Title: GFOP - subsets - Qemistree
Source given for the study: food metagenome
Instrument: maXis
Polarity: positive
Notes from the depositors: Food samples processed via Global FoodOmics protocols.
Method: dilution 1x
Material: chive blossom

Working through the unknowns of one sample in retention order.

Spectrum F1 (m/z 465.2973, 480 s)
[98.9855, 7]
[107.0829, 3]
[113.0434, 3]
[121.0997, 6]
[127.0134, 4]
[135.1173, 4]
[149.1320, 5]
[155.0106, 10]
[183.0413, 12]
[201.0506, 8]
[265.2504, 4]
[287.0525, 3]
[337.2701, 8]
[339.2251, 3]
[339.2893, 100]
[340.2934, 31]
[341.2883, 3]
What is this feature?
[M+H]+ of C23H45O7P; a weak lead is CCCCCCCCC=CCCCCCCCC(=O)OCC(O)COP(=O)(O)OCC or something close to it. Class: Glycerophospholipids. Another ion of the same compound would help confirm this.

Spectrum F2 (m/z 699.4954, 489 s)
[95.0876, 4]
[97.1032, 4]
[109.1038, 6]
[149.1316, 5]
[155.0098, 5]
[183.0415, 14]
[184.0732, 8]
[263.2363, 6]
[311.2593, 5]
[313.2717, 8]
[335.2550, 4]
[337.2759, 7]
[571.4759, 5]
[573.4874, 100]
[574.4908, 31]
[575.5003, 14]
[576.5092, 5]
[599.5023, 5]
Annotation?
Ion C39H72O8P+, likely [M+H]+ of C39H71O8P; structure open. Class: Glycerophospholipids.
Possible structures for C39H71O8P [M+H]+ (probability): 30% CCCCCC=CCC=CCCCCCCCC(=O)OC(COC(=O)CCCCCCCC=CCCCCCC)COP(=O)(O)OCC; 4% CCC=CCC=CCC=CCCCCCCCCCC(=O)OC(COC(=O)CCCCCCCCCCCCC)COP(=O)(O)OCC; 3% CCCC=CCC=CCCCCCCCC(=O)OC(COC(=O)CCCCCCCC=CCCCCCCCC)COP(=O)(O)OCC; 63% none of these

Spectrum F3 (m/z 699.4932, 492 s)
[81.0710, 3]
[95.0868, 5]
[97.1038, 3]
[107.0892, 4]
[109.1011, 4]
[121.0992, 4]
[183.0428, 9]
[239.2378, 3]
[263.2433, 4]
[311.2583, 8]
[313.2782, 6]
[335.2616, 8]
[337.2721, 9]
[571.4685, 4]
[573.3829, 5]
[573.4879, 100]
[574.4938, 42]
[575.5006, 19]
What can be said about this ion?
[M+H]+ of C39H71O8P; a weak lead is CCC=CCC=CCC=CCCCCCCCC(=O)OC(COC(=O)CCCCCCCCCCCCCCC)COP(=O)(O)OCC or something close to it. Class: Glycerophospholipids.
Possible structures for C39H71O8P [M+H]+ (probability): 67% CCC=CCC=CCC=CCCCCCCCC(=O)OC(COC(=O)CCCCCCCCCCCCCCC)COP(=O)(O)OCC; 4% CCC=CCC=CCC=CCCCCCCCC(=O)OCC(COP(=O)(O)OCC)OC(=O)CCCCCCCCCCCCCCC (in silico); 29% none of these

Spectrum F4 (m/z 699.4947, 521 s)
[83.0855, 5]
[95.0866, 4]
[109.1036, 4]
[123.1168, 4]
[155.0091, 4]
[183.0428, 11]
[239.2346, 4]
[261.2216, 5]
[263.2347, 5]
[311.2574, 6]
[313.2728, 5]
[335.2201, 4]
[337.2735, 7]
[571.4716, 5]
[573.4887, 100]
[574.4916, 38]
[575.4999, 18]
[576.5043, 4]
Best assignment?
[M+H]+ of C39H71O8P; a weak lead is CCC=CCC=CCC=CCCCCCCCC(=O)OC(COC(=O)CCCCCCCCCCCCCCC)COP(=O)(O)OCC or something close to it. Class: Glycerophospholipids.
Possible structures for C39H71O8P [M+H]+ (probability): 66% CCC=CCC=CCC=CCCCCCCCC(=O)OC(COC(=O)CCCCCCCCCCCCCCC)COP(=O)(O)OCC; 4% CCC=CCC=CCC=CCCCCCCCC(=O)OCC(COP(=O)(O)OCC)OC(=O)CCCCCCCCCCCCCCC (in silico); 30% none of these

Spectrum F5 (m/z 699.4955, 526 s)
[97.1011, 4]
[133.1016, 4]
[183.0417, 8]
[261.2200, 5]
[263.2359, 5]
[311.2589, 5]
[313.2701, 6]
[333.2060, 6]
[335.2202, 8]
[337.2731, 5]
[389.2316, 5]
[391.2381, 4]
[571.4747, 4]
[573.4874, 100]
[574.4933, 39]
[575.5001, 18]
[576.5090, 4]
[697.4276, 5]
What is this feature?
[M+H]+ of C39H71O8P; a weak lead is CCC=CCC=CCC=CCCCCCCCC(=O)OC(COC(=O)CCCCCCCCCCCCCCC)COP(=O)(O)OCC or something close to it. Class: Glycerophospholipids.
Possible structures for C39H71O8P [M+H]+ (probability): 66% CCC=CCC=CCC=CCCCCCCCC(=O)OC(COC(=O)CCCCCCCCCCCCCCC)COP(=O)(O)OCC; 4% CCC=CCC=CCC=CCCCCCCCC(=O)OCC(COP(=O)(O)OCC)OC(=O)CCCCCCCCCCCCCCC (in silico); 30% none of these

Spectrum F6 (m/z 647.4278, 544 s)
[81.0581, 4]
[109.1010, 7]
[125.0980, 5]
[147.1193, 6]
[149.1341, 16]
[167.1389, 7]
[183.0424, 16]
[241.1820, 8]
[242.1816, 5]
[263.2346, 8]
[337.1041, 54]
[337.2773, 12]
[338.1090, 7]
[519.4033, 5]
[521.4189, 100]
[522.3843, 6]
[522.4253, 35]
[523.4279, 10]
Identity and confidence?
Ion C34H64O9P+, likely [M+H]+ of C34H63O9P; structure open.
Possible structures for C34H63O9P [M+H]+ (probability): 11% CCCCCC=CCC=CCCCCCCCC(=O)OC(COC(=O)CCCCCCCCCCO)COP(=O)(O)OCC (in silico); 5% CCCCCC=CCC=CCCCCCCCC(=O)OCC(COP(=O)(O)OCC)OC(=O)CCCCCCCCCCO (in silico); 84% none of these

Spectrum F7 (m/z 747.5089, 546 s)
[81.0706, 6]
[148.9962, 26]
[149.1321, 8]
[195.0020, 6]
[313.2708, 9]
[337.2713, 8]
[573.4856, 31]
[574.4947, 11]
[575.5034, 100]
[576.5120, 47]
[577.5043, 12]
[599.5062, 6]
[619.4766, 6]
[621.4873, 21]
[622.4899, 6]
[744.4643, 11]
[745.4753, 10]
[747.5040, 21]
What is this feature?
By mass alone: 149.1321 C11H17+, 81.0706 C6H9+.

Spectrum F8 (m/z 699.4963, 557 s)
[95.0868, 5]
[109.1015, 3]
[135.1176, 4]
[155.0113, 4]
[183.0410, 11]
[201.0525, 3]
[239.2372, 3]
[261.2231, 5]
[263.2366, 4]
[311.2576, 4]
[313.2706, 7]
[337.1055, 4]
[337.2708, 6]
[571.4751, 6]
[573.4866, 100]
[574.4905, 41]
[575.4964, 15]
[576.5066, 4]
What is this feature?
Ion C39H72O8P+, likely [M+H]+ of C39H71O8P; structure open. Class: Glycerophospholipids.
Possible structures for C39H71O8P [M+H]+ (probability): 30% CCCCCC=CCC=CCCCCCCCC(=O)OC(COC(=O)CCCCCCCC=CCCCCCC)COP(=O)(O)OCC; 4% CCC=CCC=CCC=CCCCCCCCCCC(=O)OC(COC(=O)CCCCCCCCCCCCC)COP(=O)(O)OCC; 3% CCCC=CCC=CCCCCCCCC(=O)OC(COC(=O)CCCCCCCC=CCCCCCCCC)COP(=O)(O)OCC; 63% none of these

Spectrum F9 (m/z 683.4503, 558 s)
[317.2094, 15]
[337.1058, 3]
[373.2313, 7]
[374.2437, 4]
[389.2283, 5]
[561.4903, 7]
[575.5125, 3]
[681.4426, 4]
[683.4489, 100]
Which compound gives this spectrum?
Ion formula probably C39H64NaO8+.

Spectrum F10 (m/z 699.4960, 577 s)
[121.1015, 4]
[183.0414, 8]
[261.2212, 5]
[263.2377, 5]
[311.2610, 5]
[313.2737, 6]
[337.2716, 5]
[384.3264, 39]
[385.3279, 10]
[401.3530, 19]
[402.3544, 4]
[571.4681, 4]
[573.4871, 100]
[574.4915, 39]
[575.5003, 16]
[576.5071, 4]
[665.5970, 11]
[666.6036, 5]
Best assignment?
Ion formula probably C39H72O8P+. Another ion of the same compound would help confirm this.

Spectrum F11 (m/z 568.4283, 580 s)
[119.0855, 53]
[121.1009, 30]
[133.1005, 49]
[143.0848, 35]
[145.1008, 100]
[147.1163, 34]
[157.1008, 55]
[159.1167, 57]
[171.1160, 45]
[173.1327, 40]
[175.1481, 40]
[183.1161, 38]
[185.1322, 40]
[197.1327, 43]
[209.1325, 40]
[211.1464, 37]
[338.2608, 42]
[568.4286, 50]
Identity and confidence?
By mass alone: 159.1167 C12H15+, 157.1008 C12H13+, 145.1008 C11H13+, 133.1005 C10H13+, 119.0855 C9H11+. Candidate ion formulas, none certain: C36H59NO2P+ 0.11.

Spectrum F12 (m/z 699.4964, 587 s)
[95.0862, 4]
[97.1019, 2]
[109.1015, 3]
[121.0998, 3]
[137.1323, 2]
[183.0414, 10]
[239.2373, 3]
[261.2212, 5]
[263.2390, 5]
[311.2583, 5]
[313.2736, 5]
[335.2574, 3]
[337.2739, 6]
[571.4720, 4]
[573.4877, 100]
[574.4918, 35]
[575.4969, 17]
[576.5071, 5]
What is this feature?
[M+H]+ of C39H71O8P; a weak lead is CCC=CCC=CCC=CCCCCCCCC(=O)OC(COC(=O)CCCCCCCCCCCCCCC)COP(=O)(O)OCC or something close to it. Class: Glycerophospholipids.
Possible structures for C39H71O8P [M+H]+ (probability): 66% CCC=CCC=CCC=CCCCCCCCC(=O)OC(COC(=O)CCCCCCCCCCCCCCC)COP(=O)(O)OCC; 4% CCC=CCC=CCC=CCCCCCCCC(=O)OCC(COP(=O)(O)OCC)OC(=O)CCCCCCCCCCCCCCC (in silico); 30% none of these

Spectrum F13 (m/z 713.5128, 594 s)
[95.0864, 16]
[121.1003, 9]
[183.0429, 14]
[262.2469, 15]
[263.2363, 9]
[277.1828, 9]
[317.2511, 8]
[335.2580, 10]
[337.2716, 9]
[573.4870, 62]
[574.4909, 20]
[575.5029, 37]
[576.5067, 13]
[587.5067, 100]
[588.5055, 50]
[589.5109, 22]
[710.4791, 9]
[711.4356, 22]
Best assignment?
Ion formula probably C40H74O8P+. Another ion of the same compound would help confirm this.

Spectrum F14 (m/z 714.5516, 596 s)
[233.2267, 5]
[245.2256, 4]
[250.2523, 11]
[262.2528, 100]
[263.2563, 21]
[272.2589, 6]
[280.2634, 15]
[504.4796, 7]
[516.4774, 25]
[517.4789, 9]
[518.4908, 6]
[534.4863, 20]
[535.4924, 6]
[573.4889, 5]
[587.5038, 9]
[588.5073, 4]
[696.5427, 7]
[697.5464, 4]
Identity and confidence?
Losses from the precursor: C6H12O6 to 534.4863. A weak lead: HexCer 34:2;O3, C40H75NO9, [M+H]+.

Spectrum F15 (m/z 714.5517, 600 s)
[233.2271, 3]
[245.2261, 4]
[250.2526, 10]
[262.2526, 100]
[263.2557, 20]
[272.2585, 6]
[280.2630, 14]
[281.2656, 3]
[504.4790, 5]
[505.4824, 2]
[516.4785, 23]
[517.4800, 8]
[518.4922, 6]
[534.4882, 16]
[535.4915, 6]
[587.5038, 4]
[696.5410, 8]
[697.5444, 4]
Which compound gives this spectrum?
Losses from the precursor: C6H12O6 to 534.4882. A weak lead: HexCer 34:2;O3, C40H75NO9, [M+H]+.

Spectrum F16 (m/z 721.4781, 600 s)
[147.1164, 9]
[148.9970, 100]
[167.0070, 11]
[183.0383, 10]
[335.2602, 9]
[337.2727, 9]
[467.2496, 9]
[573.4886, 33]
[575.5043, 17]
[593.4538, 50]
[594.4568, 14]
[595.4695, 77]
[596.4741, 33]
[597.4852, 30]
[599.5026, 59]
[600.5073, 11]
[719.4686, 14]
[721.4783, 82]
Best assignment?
Ion C39H71NaO8P+, likely [M+Na]+ of C39H71O8P; structure open.
Possible structures for C39H71O8P [M+Na]+ (probability): 30% CCC=CCC=CCC=CCCCCCCCC(=O)OC(COC(=O)CCCCCCCCCCCCCCC)COP(=O)(O)OCC; 7% CCC=CCC=CCC=CCCCCCCCCCC(=O)OC(COC(=O)CCCCCCCCCCCCC)COP(=O)(O)OCC; 4% CCCC=CCC=CCCCCCCCC(=O)OC(COC(=O)CCCCCCCC=CCCCCCCCC)COP(=O)(O)OCC; 59% none of these

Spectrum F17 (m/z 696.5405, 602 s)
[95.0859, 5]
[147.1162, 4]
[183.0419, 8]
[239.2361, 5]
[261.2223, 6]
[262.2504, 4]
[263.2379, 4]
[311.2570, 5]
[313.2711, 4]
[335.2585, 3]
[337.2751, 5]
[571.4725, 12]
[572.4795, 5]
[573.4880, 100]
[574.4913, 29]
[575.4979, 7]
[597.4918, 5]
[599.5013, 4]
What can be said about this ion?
Ion formula probably C40H74NO8+.

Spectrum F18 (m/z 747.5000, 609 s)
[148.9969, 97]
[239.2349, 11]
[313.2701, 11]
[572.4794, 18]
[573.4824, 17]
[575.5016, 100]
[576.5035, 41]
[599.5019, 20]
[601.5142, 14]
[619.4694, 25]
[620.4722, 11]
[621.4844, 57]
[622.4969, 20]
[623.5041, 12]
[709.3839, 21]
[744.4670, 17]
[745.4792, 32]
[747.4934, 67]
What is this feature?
No confident match or formula.

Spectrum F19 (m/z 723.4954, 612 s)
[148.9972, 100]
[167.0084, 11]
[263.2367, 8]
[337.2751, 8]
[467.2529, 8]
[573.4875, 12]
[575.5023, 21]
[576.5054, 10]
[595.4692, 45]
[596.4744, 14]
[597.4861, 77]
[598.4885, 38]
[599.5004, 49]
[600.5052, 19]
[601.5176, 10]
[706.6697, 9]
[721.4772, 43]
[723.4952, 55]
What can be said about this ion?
[M+Na]+ of C39H73O8P; a weak lead is CCCCCC=CCC=CCCCCCCCC(=O)OCC(COP(=O)(O)OCC)OC(=O)CCCCCCCCCCCCCCC or something close to it. Class: Glycerophospholipids. Another ion of the same compound would help confirm this.

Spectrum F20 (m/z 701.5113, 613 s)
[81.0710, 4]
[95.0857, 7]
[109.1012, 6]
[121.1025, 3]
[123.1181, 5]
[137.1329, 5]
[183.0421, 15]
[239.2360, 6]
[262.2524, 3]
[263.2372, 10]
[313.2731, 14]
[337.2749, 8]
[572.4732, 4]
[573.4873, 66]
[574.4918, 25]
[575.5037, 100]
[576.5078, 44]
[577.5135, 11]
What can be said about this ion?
[M+H]+ of C39H73O8P; a weak lead is 1-palmitoyl-2-linoleoyl-glycero-3-phosphoethanol, CCCCCC=CCC=CCCCCCCCC(=O)OC(COC(=O)CCCCCCCCCCCCCCC)COP(=O)(O)OCC or something close to it. Class: Glycerophospholipids.
Possible structures for C39H73O8P [M+H]+ (probability): 55% 1-palmitoyl-2-linoleoyl-glycero-3-phosphoethanol, CCCCCC=CCC=CCCCCCCCC(=O)OC(COC(=O)CCCCCCCCCCCCCCC)COP(=O)(O)OCC; 13% CCCCCC=CCC=CCCCCCCCC(=O)OCC(COP(=O)(O)OCC)OC(=O)CCCCCCCCCCCCCCC; 3% CCCCCC=CCC=CCCCCCCCC(=O)OC(COC(=O)C(C)CCCCCCCCCCCCC)COP(=O)(O)OCC; 29% none of these

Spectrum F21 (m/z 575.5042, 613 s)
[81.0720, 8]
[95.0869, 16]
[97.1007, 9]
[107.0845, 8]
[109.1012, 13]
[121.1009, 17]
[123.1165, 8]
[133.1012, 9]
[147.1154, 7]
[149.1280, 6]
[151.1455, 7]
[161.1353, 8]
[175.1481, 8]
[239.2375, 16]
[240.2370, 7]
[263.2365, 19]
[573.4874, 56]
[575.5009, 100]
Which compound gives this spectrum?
Ion formula probably C37H67O4+.

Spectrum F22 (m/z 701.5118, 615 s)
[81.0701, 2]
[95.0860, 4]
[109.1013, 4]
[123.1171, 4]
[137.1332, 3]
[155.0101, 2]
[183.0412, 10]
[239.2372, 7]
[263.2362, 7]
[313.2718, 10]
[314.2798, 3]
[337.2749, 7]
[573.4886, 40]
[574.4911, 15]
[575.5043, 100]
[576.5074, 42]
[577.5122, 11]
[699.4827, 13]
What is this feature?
[M+H]+ of C39H73O8P; a weak lead is 1-palmitoyl-2-linoleoyl-glycero-3-phosphoethanol, CCCCCC=CCC=CCCCCCCCC(=O)OC(COC(=O)CCCCCCCCCCCCCCC)COP(=O)(O)OCC or something close to it. Class: Glycerophospholipids.
Possible structures for C39H73O8P [M+H]+ (probability): 55% 1-palmitoyl-2-linoleoyl-glycero-3-phosphoethanol, CCCCCC=CCC=CCCCCCCCC(=O)OC(COC(=O)CCCCCCCCCCCCCCC)COP(=O)(O)OCC; 13% CCCCCC=CCC=CCCCCCCCC(=O)OCC(COP(=O)(O)OCC)OC(=O)CCCCCCCCCCCCCCC; 3% CCCCCC=CCC=CCCCCCCCC(=O)OC(COC(=O)C(C)CCCCCCCCCCCCC)COP(=O)(O)OCC; 29% none of these

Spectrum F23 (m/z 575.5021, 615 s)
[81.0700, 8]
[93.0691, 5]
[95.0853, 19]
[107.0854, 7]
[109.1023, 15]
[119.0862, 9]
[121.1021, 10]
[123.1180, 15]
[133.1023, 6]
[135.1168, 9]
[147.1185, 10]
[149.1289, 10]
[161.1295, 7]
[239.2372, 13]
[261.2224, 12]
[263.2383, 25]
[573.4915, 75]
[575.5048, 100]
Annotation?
Ion formula probably C37H67O4+.

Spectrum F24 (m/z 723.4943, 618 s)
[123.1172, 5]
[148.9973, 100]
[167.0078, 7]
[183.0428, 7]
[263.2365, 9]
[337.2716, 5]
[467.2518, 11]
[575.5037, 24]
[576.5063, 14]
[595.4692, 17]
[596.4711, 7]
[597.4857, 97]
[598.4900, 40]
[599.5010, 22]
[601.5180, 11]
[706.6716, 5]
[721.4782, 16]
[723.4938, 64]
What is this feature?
[M+Na]+ of C39H73O8P; a weak lead is CCCCCC=CCC=CCCCCCCCC(=O)OCC(COP(=O)(O)OCC)OC(=O)CCCCCCCCCCCCCCC or something close to it. Class: Glycerophospholipids.
Possible structures for C39H73O8P [M+Na]+ (probability): 30% 1-palmitoyl-2-linoleoyl-glycero-3-phosphoethanol, CCCCCC=CCC=CCCCCCCCC(=O)OC(COC(=O)CCCCCCCCCCCCCCC)COP(=O)(O)OCC; 20% CCCCCC=CCC=CCCCCCCCC(=O)OCC(COP(=O)(O)OCC)OC(=O)CCCCCCCCCCCCCCC; 4% CCCCCC=CCC=CCCCCCCCC(=O)OC(COC(=O)C(C)CCCCCCCCCCCCC)COP(=O)(O)OCC; 46% none of these

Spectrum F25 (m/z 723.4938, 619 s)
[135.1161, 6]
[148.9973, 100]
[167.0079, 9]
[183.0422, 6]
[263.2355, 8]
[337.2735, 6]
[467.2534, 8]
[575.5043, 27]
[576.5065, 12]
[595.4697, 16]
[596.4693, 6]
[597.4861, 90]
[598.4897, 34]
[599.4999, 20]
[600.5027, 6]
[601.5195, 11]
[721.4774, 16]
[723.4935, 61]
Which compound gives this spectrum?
[M+Na]+ of C39H73O8P; a weak lead is CCCCCC=CCC=CCCCCCCCC(=O)OCC(COP(=O)(O)OCC)OC(=O)CCCCCCCCCCCCCCC or something close to it. Class: Glycerophospholipids.
Possible structures for C39H73O8P [M+Na]+ (probability): 30% 1-palmitoyl-2-linoleoyl-glycero-3-phosphoethanol, CCCCCC=CCC=CCCCCCCCC(=O)OC(COC(=O)CCCCCCCCCCCCCCC)COP(=O)(O)OCC; 20% CCCCCC=CCC=CCCCCCCCC(=O)OCC(COP(=O)(O)OCC)OC(=O)CCCCCCCCCCCCCCC; 4% CCCCCC=CCC=CCCCCCCCC(=O)OC(COC(=O)C(C)CCCCCCCCCCCCC)COP(=O)(O)OCC; 46% none of these
